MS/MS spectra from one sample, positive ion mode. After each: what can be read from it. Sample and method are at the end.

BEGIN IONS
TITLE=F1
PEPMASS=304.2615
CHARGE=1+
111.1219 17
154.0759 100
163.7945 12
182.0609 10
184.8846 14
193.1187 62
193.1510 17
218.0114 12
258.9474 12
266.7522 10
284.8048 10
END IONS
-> Tentative composition C18H35NNaO+. Another ion of the same compound would help confirm this. Some main peaks are unassigned, so the spectrum may be mixed. It comes off at 1521 s.

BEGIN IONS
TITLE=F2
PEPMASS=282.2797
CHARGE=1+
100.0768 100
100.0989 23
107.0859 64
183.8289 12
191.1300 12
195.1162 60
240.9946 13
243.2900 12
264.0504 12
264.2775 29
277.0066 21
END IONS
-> Tentative composition C18H36NO+. Some main peaks are unassigned, so the spectrum may be mixed. It comes off at 1536 s.

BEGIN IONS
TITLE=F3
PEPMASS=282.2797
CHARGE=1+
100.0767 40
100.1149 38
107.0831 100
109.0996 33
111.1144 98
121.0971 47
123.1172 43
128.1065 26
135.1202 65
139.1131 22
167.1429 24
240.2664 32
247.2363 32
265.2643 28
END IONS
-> Tentative composition C18H36NO+. Some main peaks are unassigned, so the spectrum may be mixed. It comes off at 1518 s.

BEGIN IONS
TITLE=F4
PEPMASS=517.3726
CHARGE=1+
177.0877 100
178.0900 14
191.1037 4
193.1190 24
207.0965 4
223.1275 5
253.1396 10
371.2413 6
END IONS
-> Tentative composition C24H49N6O6+. Confidence 0.70. It comes off at 1545 s.
Peak assignments: m/z 207.0965 C7H15N2O5+
Chance of each structure for C24H48N6O6 [M+H]+: CCCCOCN(COC)c1nc(N(COC)COCCCC)nc(N(COC)COCCCC)n1, p=16%; none of these, p=84%

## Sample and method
Sample origin: Salinispora
Mass spectrometer: 6520 Quadrupole Time-of-Flight LC/MS
Project: Molecular networking and pattern-based genome mining improves discovery of biosynthetic gene clusters and their products from Salinispora
